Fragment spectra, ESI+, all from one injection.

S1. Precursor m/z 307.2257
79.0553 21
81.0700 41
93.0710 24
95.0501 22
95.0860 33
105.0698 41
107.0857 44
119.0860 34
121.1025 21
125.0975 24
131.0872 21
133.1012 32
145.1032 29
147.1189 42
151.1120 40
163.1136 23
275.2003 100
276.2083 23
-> Losses from the precursor: CH4O to 275.2003. Fragments with one fitting formula: 151.1120 C10H15O+, 133.1012 C10H13+, 119.0860 C9H11+, 107.0857 C8H11+, 105.0698 C8H9+, 95.0860 C7H11+, 81.0700 C6H9+. No formula scored well. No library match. It comes off at 249 s.

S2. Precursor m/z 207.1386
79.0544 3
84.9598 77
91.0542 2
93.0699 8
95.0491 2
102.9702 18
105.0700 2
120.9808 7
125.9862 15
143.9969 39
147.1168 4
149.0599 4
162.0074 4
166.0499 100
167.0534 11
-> Composition C13H19O2+; not identified further. A better scan would help confirm this. Much of the strong signal is not assigned to this ion. It comes off at 256 s.

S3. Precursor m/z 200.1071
88.9693 1
100.0766 1 C5H10NO+
106.0652 6 C7H8N+ (loss of C6H6O)
107.0734 2 C7H9N+•
108.0444 7 C6H6NO+ (loss of C7H8)
109.0523 17 C6H7NO+•
110.0555 1
125.9622 1
128.9508 3
131.9742 1
135.9456 1
146.9613 2
149.9866 1
153.9564 1
158.9614 1
183.0826 1
185.0858 1
200.1070 100 C13H14NO+ (precursor)
-> Likely formula C13H13NO ([M+H]+, ion C13H14NO+). It comes off at 259 s.
Possible structures for C13H13NO [M+H]+ (probability): 16% p-(p-Toluidino)phenol, Cc1ccc(Nc2ccc(O)cc2)cc1; 3% 4-(2-methylanilino)phenol, Cc1ccccc1Nc1ccc(O)cc1; 81% other

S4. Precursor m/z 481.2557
81.0701 49 C6H9+
83.0865 37 C6H11+
93.0701 34 C7H9+
95.0856 30 C7H11+
107.0868 30
111.0816 28
112.9997 61
113.0973 31
121.1025 27
140.0683 63
147.1169 33 C11H15+
149.1325 36 C11H17+
165.1274 37 C11H17O+
169.0261 60
269.1741 39 C15H25O4+
277.2159 97 C18H29O2+
351.2522 64 C21H35O4+
369.2638 100 C21H37O5+
-> Ion formula probably C24H37N2O8+. This ion alone may not settle the call. It comes off at 246 s.

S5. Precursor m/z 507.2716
79.0549 6 C6H7+
81.0702 23 C6H9+
93.0709 15 C7H9+
95.0857 25 C7H11+
107.0865 11 C8H11+
109.1024 12
121.1026 13
129.0556 6 C6H9O3+
131.0867 11
135.1180 11
145.1022 6 C11H13+
163.1493 5
243.2141 13
261.2231 8
299.0577 6
335.2581 100 C21H35O3+
336.2610 24
447.3528 6
-> A weak lead: LPG 18:3, C24H43O9P, [M+H]+. A better scan would help confirm this. It comes off at 254 s.

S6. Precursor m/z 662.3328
76.0218 21 C2H6NS+
83.0858 16 C6H11+
109.1011 17 C8H13+
119.0870 12
137.0961 33 C9H13O+
162.0222 34 C5H8NO3S+
179.0485 38
231.0432 18
233.0594 31
308.0909 14
337.1825 13 C19H29O3S+
348.1993 25 C20H30NO2S+
380.2252 35 C21H34NO3S+
483.2522 44 C24H39N2O6S+
484.2552 13
515.2780 100
516.2819 36
587.3019 19 C28H47N2O9S+ (loss of C2H5NO2)
-> Ion formula probably C30H52N3O11S+. It comes off at 248 s.

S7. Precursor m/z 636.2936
167.0448 5 C7H7N2O3+
203.0452 5 C10H7N2O3+
221.0569 8
251.0683 6
278.0746 23
361.1799 9
363.1967 32
364.1995 8
489.2371 11
507.2498 100 C24H40N2NaO6S+
508.2538 30
509.2590 6
543.2618 7
591.2728 8 C28H44N2NaO8S+ (loss of CH3NO)
592.2869 5
618.2835 9 C29H45N3NaO8S+ (loss of H2O)
619.2781 9
636.2928 96 C29H47N3NaO9S+ (precursor)
-> Likely formula C29H47N3O9S ([M+Na]+, ion C29H47N3NaO9S+). It comes off at 259 s.

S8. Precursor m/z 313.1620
95.0493 2
150.0551 39
166.0501 8
194.0449 10
195.1381 3
209.1150 100 C10H18NaO3+
210.1184 13
248.9001 2
282.0630 4
297.0865 44
313.1616 5 C14H26NaO6+ (precursor)
-> Ion formula probably C14H26NaO6+. This ion alone may not settle the call. It comes off at 260 s.

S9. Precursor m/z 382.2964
80.9486 3
81.0706 4 C6H9+
93.0706 3
95.0862 3
105.0709 2
107.0867 4
109.1018 4 C8H13+
121.1027 3
123.1181 2
145.1030 2
165.1304 3
182.1560 3
254.1749 85 C14H24NO3+
255.1820 14
273.1881 2
291.1990 9
365.2386 3
382.2955 100 C22H40NO4+ (precursor)
-> Ion formula probably C22H40NO4+. A better scan would help confirm this. It comes off at 248 s.

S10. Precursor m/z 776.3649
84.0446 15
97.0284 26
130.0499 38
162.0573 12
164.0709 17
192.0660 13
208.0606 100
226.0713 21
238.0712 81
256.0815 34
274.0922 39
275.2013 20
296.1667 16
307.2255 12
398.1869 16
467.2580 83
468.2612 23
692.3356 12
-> Fragments with one fitting formula: 130.0499 C5H8NO3+, 97.0284 C5H5O2+, 84.0446 C4H6NO+. No formula scored well. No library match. It comes off at 254 s.

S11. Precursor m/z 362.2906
81.0701 83 C6H9+
95.0856 31 C7H11+
97.1012 30 C7H13+
99.0806 29 C6H11O+
109.1014 37 C8H13+
123.1169 33 C9H15+
125.0961 35 C8H13O+
135.1170 32 C10H15+
149.1324 27 C11H17+
155.1068 30 C9H15O2+
155.1431 100 C10H19O+
159.1170 32 C12H15+
173.1174 100 C9H17O3+
177.1300 27
189.1123 53 C9H17O4+
195.1380 33 C12H19O2+
227.1642 100
277.2161 40 C18H29O2+ (loss of CH11NO3)
-> A weak lead: FA 19:1;O3, C19H36O5, [M+NH4]+. It comes off at 257 s.

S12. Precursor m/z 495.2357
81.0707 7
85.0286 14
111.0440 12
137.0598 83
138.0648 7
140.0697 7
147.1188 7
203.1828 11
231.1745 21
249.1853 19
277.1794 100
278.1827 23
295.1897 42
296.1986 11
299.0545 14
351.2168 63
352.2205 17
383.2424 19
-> Fragments with one fitting formula: 111.0440 C6H7O2+, 85.0286 C4H5O2+. No formula scored well. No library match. It comes off at 244 s.

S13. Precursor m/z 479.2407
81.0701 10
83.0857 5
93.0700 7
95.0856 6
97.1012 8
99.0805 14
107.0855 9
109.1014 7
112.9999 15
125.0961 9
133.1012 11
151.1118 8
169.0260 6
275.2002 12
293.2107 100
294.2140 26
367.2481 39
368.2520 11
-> Fragments with one fitting formula: 151.1118 C10H15O+, 133.1012 C10H13+, 125.0961 C8H13O+, 109.1014 C8H13+, 107.0855 C8H11+, 99.0805 C6H11O+, 97.1012 C7H13+, 95.0856 C7H11+, 93.0700 C7H9+, 83.0857 C6H11+, 81.0701 C6H9+. No formula scored well. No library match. It comes off at 260 s.

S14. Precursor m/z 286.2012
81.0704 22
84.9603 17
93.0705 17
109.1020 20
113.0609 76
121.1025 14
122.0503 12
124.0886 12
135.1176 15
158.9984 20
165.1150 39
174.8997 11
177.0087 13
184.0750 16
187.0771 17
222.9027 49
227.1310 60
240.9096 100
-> Composition C15H28NO4+; not identified further. A better scan would help confirm this. Much of the strong signal is not assigned to this ion. It comes off at 255 s.

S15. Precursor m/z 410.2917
81.0707 3
83.0862 2
123.0818 2
125.0973 2
182.1541 42 C11H20NO+
254.1752 40 C14H24NO3+
260.1681 6
268.1905 84 C15H26NO3+
269.1935 17
278.1748 25 C16H24NO3+
279.1820 6
299.0577 3
311.0612 7
313.0692 10
319.1978 2
322.3146 6
339.0532 3
410.2905 100 C23H40NO5+ (precursor)
-> Ion formula probably C23H40NO5+. A better scan would help confirm this. It comes off at 245 s.

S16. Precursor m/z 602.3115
81.0701 6 C6H9+
95.0856 6 C7H11+
116.0166 5 C4H6NOS+
224.1104 5 C12H18NOS+
231.0436 7
242.1209 20 C12H20NO2S+
277.2158 6 C18H29O2+
326.2150 5 C18H32NO2S+
344.1403 14 C15H24N2O5S+•
345.1451 4
352.2306 19 C20H34NO2S+
353.2374 4 C17H37O5S+
370.2411 5 C20H36NO3S+
409.2520 4 C22H37N2O3S+
455.2575 100 C23H39N2O5S+
456.2607 33
457.2578 7
527.2783 4 C26H43N2O7S+ (loss of C2H5NO2)
-> Ion formula probably C28H48N3O9S+. This ion alone may not settle the call. It comes off at 245 s.

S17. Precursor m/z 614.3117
81.0700 9 C6H9+
95.0855 6 C7H11+
168.0842 17 C9H14NS+
231.0434 11
264.1414 7 C15H22NOS+
270.1029 17 C18H12N3+
271.1095 6
275.2002 10 C18H27O2+
296.1673 50 C16H26NO2S+
297.1705 10
364.2305 6 C21H34NO2S+
382.2413 9 C21H36NO3S+
398.1871 35 C19H30N2O5S+•
399.1925 16
467.2574 100 C24H39N2O5S+
468.2604 33
469.2586 7
539.2787 13 C27H43N2O7S+ (loss of C2H5NO2)
-> Likely formula C29H47N3O9S ([M+H]+, ion C29H48N3O9S+). This ion alone may not settle the call. It comes off at 259 s.

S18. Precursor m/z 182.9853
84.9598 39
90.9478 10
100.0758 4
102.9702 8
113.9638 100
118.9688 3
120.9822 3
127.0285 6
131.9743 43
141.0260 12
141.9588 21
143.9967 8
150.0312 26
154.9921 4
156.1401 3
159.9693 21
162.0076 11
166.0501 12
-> Reads as inorganic or metal-containing ion. It comes off at 247 s.

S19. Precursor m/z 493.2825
85.0294 18 C4H5O2+
98.0970 9 C6H12N+
100.0764 5 C5H10NO+
112.1129 5 C7H14N+
119.0504 5
155.1182 21 C8H15N2O+
229.2041 7
251.0739 16
265.0853 29 C17H13O3+
266.0914 6
287.0594 12
299.0599 14
313.0745 4
329.0703 11
335.2614 12 C24H33N+•
339.0560 4
434.2209 4 C26H30N2O4+•
493.2809 100 C28H37N4O4+ (precursor)
-> Likely formula C28H36N4O4 ([M+H]+, ion C28H37N4O4+). A better scan would help confirm this. It comes off at 253 s.
Possible structures for C28H36N4O4 [M+H]+ (probability): 27% O=C1C2c3cc(ccc3OC2c2ccc(O)cc2)C2CC(O)=NCCCN1CCCCNCCCN2; 6% O=C1CC2NCCCCNCCCN(CCCN1)C(=O)C1c3cc2ccc3OC1c1ccc(O)cc1; 6% O=C1CC2NCCCNCCCCN(CCCN1)C(=O)C=Cc1ccc(O)c(c1)Oc1ccc2cc1; 5% O=C1CC2NCCCNCCCCN(CCCN1)C(=O)C1c3c(cccc32)OC1c1ccc(O)cc1; 56% other

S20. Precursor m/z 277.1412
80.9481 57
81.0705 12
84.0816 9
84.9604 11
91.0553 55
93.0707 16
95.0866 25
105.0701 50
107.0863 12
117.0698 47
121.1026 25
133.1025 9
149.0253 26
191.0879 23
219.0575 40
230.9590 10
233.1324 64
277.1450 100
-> Fragments with one fitting formula: 107.0863 C8H11+, 105.0701 C8H9+, 93.0707 C7H9+, 84.0816 C5H10N+, 81.0705 C6H9+. No formula scored well. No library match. It comes off at 252 s.

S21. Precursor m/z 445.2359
81.0701 15 C6H9+
93.0699 16 C7H9+
95.0857 17 C7H11+
105.0699 18 C8H9+
112.9999 42 CH6O4P+
119.0856 17 C9H11+
121.1011 16 C9H13+
133.1014 21 C10H13+
135.1183 14
147.1175 18 C11H15+
159.1187 14
161.1328 24 C12H17+
175.1485 19 C13H19+
241.1950 45 C18H25+
242.2022 14 C18H26+•
259.2053 32 C18H27O+
333.2420 100 C21H33O3+
334.2457 24
-> Likely formula C22H37O7P ([M+H]+, ion C22H38O7P+). It comes off at 256 s.
Possible structures for C22H37O7P [M+H]+ (probability): 8% CCC=CCC=CCC=CCC=CCCCCC(=O)OCC(O)COP(=O)(O)OC (in silico); 3% CCC=CCC=CCC=CCC=CCCCCC(=O)OC(CO)COP(=O)(O)OC (in silico); 89% other

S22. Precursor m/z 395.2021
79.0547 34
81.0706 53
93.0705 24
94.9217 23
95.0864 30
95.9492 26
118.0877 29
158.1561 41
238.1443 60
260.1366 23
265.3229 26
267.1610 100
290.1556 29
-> Fragments with one fitting formula: 93.0705 C7H9+, 81.0706 C6H9+, 79.0547 C6H7+. No formula scored well. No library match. It comes off at 247 s.

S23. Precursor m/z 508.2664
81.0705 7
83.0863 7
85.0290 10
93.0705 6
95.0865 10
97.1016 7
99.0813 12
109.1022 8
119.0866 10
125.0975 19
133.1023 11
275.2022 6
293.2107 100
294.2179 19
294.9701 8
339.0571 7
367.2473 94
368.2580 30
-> Losses from the precursor: C2H8NO4P to 367.2473. Fragments with one fitting formula: 97.1016 C7H13+, 93.0705 C7H9+, 85.0290 C4H5O2+, 83.0863 C6H11+, 81.0705 C6H9+. Ranked ion formulas (unconfirmed): C23H43NO9P+, score 0.24. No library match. It comes off at 246 s.

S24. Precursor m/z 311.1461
81.0707 8 C6H9+
84.9602 9
93.0705 8 C7H9+
107.0614 5
109.1020 5 C8H13+
148.0882 5
189.1156 13
192.9133 12
209.1150 100 C10H18NaO3+
220.9076 5
235.1313 19 C12H20NaO3+ (loss of C2H4O3)
248.8999 26
266.9108 20
275.2042 11
293.1357 72 C14H22NaO5+ (loss of H2O)
293.2153 11
294.1431 12
311.1492 30 C14H24NaO6+ (precursor)
-> Likely formula C14H24O6 ([M+Na]+, ion C14H24NaO6+). It comes off at 257 s.

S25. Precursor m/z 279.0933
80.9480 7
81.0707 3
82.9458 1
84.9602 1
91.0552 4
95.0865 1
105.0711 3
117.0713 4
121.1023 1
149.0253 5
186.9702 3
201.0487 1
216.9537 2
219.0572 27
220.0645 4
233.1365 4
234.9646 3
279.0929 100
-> Ion formula probably C18H16OP+. A better scan would help confirm this. It comes off at 249 s.

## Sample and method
Source: Zea mays
MS platform: Q-Exactive
Study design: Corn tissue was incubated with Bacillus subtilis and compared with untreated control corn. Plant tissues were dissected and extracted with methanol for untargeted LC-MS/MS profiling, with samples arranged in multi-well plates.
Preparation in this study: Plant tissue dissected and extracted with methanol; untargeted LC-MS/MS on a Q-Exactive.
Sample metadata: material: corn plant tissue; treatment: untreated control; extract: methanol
Data set: Corn-Bacillus Interaction V
Keywords: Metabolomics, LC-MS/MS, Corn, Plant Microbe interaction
